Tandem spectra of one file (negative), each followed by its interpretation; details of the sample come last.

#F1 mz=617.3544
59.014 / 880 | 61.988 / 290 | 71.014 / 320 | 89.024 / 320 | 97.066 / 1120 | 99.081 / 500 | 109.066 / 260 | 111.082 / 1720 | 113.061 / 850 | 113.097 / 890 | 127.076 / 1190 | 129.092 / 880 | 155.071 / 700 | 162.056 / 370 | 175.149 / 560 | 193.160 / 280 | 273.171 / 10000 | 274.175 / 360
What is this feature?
Tentative formulas, best first: C31H53O12- 0.88. Assuming C31H53O12-: fragment formulas: 273.171 C14H25O5-, 175.149 C13H19-, 155.071 C8H11O3-, 129.092 C7H13O2-, 127.076 C7H11O2-, 113.097 C7H13O-, 113.061 C6H9O2-, 111.082 C7H11O-, 99.081 C6H11O-, 97.066 C6H9O-, 59.014 C2H3O2-. CE 27.5.

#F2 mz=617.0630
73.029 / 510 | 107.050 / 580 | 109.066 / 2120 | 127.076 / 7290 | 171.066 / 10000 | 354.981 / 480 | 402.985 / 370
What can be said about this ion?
Low-mass fragments fit 171.066 C8H11O4-, 127.076 C7H11O2-, 109.066 C7H9O-, 107.050 C7H7O-, 73.029 C3H5O2-. CE 27.5.

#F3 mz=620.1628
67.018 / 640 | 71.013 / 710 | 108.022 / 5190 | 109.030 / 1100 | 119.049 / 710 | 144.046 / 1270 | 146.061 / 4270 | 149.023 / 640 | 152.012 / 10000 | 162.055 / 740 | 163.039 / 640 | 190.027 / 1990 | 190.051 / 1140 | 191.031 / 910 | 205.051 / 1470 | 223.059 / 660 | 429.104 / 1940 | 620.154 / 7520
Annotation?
Low-mass fragments fit 109.030 C6H5O2-, 71.013 C3H3O2-, 67.018 C4H3O-. CE 27.5.

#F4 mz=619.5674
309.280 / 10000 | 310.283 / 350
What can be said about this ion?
Ion formula C40H75O4-; adduct and structure open. Likely class: Fatty Acyls. Confidence 0.95. CE 27.5.
Fragment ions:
  m/z 309.280 C20H37O2-

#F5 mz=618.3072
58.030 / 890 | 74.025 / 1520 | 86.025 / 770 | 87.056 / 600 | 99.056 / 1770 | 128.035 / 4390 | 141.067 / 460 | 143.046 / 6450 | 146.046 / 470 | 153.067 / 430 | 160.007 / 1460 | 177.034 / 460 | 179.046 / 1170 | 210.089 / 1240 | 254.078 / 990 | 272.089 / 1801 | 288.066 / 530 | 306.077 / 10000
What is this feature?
Tentative formulas, best first: C28H48N3O10S- 0.28. Low-mass fragments fit 143.046 C5H7N2O3-, 128.035 C5H6NO3-, 99.056 C4H7N2O-, 87.056 C3H7N2O-, 86.025 C3H4NO2-, 74.025 C2H4NO2-, 58.030 C2H4NO-. Possible markers: 74.025 (glycinate). CE 27.5.

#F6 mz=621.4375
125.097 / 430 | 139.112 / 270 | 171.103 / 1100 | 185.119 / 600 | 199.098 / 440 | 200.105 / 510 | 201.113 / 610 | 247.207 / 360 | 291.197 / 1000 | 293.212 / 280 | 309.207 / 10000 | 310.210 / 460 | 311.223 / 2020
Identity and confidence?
Tentative formulas, best first: C36H61O8- 0.89. Top candidate: [M-H]- of C36H62O8. Assuming C36H61O8-: fragment formulas: 311.223 C18H31O4-, 309.207 C18H29O4-, 291.197 C18H27O3-, 201.113 C10H17O4-, 199.098 C10H15O4-, 185.119 C10H17O3-, 171.103 C9H15O3-, 125.097 C8H13O-. CE 27.5.

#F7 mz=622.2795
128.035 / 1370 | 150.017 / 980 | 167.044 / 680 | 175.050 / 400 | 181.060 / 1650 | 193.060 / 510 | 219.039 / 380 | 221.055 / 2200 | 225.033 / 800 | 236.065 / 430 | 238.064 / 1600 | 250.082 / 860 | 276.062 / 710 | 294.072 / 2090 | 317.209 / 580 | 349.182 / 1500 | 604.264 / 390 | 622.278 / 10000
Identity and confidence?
Low-mass fragments fit 128.035 C5H6NO3-. CE 27.5.

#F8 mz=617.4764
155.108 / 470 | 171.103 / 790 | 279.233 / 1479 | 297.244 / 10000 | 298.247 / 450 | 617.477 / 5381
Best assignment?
Tentative formulas, best first: C38H65O6- 0.29. Low-mass fragments fit 171.103 C9H15O3-. CE 27.5.

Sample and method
Organism listed for the study: Zea mays
Instrument: Q Exactive
Study: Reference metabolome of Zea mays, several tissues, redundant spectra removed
